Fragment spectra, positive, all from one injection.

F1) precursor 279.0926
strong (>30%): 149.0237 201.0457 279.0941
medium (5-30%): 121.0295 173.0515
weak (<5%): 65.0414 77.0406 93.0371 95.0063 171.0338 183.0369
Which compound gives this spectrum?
Composition C18H16OP+; not identified further. A better scan would help confirm this. Some main peaks are unassigned, so the spectrum may be mixed. Retention 34.8 min.

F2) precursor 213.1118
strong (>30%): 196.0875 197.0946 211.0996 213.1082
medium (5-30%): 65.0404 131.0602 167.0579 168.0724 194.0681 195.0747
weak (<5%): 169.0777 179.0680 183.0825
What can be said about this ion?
Formula candidates: C12H13N4+ (52% of fragment height). The first would be C12H12N4 as [M+H]+. Assuming C12H13N4+: fragment formulas: 196.0875 C12H10N3+, 131.0602 C8H7N2+. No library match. Retention 34.8 min.

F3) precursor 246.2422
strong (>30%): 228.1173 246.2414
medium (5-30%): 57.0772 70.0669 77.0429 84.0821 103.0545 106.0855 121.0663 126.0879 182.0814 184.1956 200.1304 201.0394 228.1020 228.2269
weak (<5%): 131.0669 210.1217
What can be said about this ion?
Best ion formula, uncertain: C14H32NO2+. Retention 34.8 min.

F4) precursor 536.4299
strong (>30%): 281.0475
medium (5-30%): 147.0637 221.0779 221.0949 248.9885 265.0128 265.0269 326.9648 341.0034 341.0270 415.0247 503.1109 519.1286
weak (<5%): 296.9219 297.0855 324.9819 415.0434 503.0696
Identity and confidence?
Reads as siloxane background ion. Retention 34.8 min.

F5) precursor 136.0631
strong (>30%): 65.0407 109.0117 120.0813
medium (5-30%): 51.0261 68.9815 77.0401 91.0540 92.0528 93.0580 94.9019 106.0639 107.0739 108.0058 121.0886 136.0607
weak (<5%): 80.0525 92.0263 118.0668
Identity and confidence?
Precursor loses HNCO to 93.0580. Fragments with one fitting formula: 91.0540 C7H7+. Formula: undetermined. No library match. Retention 34.9 min.

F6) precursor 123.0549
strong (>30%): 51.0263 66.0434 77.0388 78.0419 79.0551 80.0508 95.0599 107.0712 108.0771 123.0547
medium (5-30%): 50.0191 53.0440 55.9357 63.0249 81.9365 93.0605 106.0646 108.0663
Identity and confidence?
Likely formula C6H6N2O ([M+H]+, ion C6H7N2O+). Retention 34.9 min.

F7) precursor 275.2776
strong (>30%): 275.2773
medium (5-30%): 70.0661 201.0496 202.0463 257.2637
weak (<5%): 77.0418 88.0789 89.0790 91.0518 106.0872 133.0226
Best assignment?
Best ion formula, uncertain: C16H36NO2+. What was isolated is the M+1 isotope of that ion. Retention 34.9 min.

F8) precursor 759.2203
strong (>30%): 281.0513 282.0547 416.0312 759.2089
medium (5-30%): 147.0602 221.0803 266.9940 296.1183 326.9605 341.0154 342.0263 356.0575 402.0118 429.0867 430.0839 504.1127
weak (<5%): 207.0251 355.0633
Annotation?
Reads as siloxane background ion. Retention 34.9 min.

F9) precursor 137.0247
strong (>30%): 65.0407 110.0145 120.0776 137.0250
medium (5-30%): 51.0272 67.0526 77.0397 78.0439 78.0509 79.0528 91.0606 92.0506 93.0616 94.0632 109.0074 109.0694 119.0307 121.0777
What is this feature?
Best ion formula, uncertain: C7H6NS+. What was isolated is the M+1 isotope of that ion. Retention 34.9 min.

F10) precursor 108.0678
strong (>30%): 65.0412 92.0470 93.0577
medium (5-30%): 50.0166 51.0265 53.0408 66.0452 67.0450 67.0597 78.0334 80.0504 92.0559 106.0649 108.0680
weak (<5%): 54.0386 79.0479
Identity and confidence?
Fragments with one fitting formula: 80.0504 C5H6N+, 78.0334 C5H4N+. Formula: undetermined. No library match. Retention 35.0 min.

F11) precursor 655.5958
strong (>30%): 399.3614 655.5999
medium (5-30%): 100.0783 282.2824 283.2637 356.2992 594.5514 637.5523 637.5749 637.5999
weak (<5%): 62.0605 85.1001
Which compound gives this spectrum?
Best ion formula, uncertain: C39H79N2O5+. Retention 35.1 min.
Structure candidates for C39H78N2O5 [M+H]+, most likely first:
- 0.37 CCCCCCCCCCCCCCCC(=O)N(CCO)CC(O)CN(CCO)C(=O)CCCCCCCCCCCCCCC
- 0.05 CCCCCCCCCCCCCCCC(=O)N(CCO)C(C(C)O)N(CCO)C(=O)CCCCCCCCCCCCCCC
- 0.58 not listed
Peak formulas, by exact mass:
- 655.5999 = C39H79N2O5+ precursor
- 399.3614 = C23H47N2O3+
- 283.2637 = C18H35O2+

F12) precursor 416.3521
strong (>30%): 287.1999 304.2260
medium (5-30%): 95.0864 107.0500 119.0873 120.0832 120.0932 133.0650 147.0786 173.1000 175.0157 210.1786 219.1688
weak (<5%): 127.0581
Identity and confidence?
Best ion formula, uncertain: C27H46NO2+. The call may need more than this one scan. Retention 35.1 min.
Structure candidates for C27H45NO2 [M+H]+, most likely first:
- 0.07 Hupehenine, CC1CCC2C(C)C3CCC4C(CC5C4CC(O)C4CC(O)CCC45C)C3CN2C1
- 0.04 CC1=C2CC3C(CCC4CC(C)CCC43C)C2CCCC2C(CC(C)CN2O)OC1
- 0.04 CC1CCC2C(C)C3CCC4C(CC5C4CCC4CC(O)CCC45C)C3C[N+]2([O-])C1 (in silico)
- 0.03 CC(C)CCCC(C)C1CCC2C3CC(=NO)C4=CC(O)CCC4(C)C3CCC12C
- 0.82 not listed
Peak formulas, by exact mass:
- 304.2260 = C19H30NO2+
- 287.1999 = C19H27O2+
- 133.0650 = C9H9O+
- 107.0500 = C7H7O+
- 95.0864 = C7H11+

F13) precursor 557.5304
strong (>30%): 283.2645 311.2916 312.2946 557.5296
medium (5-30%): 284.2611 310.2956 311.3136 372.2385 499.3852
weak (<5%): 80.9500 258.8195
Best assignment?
Best ion formula, uncertain: C34H70NO4+. What was isolated is the M+1 isotope of that ion. Retention 35.2 min.

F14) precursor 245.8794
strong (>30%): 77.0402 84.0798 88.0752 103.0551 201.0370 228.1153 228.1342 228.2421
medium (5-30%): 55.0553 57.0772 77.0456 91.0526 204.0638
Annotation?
Formula: undetermined. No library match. Retention 35.3 min.

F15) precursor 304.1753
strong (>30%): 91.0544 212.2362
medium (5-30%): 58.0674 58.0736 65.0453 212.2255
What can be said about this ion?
Best ion formula, uncertain: C14H26NO6+. The call may need more than this one scan. Retention 35.3 min.

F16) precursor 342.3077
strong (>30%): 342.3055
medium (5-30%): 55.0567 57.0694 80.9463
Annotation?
Composition C21H41O3+; not identified further. What was isolated is the M+1 isotope of that ion. Retention 35.4 min.

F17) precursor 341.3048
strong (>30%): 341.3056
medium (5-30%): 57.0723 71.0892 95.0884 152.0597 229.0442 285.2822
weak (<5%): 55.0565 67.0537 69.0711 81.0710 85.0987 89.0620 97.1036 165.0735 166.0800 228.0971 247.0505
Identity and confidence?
Composition C21H41O3+; not identified further. Retention 35.4 min.

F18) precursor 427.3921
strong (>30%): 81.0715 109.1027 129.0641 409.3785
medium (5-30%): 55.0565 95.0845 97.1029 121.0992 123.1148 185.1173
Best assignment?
Best ion formula, uncertain: C30H51O+. A better scan would help confirm this. Retention 35.4 min.

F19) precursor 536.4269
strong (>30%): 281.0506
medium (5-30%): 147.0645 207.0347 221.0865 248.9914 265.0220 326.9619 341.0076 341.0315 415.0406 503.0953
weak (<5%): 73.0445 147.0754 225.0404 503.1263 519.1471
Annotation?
Reads as siloxane background ion. Retention 35.4 min.

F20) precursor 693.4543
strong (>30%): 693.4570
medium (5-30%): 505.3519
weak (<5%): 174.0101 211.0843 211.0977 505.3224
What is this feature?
Best ion formula, uncertain: C37H66NaO10+. Retention 35.6 min.
Peak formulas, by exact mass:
- 693.4570 = C37H66NaO10+ precursor
- 211.0977 = C11H15O4+

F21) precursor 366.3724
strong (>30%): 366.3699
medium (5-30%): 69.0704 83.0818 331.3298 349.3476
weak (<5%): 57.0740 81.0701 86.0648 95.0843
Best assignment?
Precursor loses NH3 to 349.3476. Fragments with one fitting formula: 81.0701 C6H9+, 69.0704 C5H9+. Formula: undetermined. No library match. Retention 35.6 min.

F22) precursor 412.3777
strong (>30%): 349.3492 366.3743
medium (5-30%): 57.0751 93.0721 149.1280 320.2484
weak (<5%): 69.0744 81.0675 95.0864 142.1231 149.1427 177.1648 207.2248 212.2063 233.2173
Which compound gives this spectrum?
Composition C25H50NO3+; not identified further. A better scan would help confirm this. Retention 35.6 min.
Peak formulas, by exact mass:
- 366.3743 = C24H48NO+ loss of CH2O2
- 349.3492 = C24H45O+ loss of CH5NO2

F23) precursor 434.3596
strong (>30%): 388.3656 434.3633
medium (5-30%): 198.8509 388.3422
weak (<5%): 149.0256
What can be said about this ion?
Best ion formula, uncertain: C25H49NNaO3+. Another ion of the same compound would help confirm this. Retention 35.6 min.

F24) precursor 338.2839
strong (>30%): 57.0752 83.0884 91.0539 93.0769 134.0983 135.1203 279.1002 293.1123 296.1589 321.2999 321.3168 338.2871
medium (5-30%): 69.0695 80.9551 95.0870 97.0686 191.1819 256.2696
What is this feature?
Fragments with one fitting formula: 91.0539 C7H7+, 69.0695 C5H9+. Possible markers: 91.0539 (benzyl or tropylium). Formula: undetermined. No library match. Retention 35.8 min.

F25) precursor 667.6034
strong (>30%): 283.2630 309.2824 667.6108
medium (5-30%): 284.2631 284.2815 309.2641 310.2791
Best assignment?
Best ion formula, uncertain: C41H80NO5+. What was isolated is the M+1 isotope of that ion. Retention 35.8 min.

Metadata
Source given for the study: vinegar
Acquired on: Agilent 5977B,  TripleTOF5600
Run details: material: commercial vinegar
Title: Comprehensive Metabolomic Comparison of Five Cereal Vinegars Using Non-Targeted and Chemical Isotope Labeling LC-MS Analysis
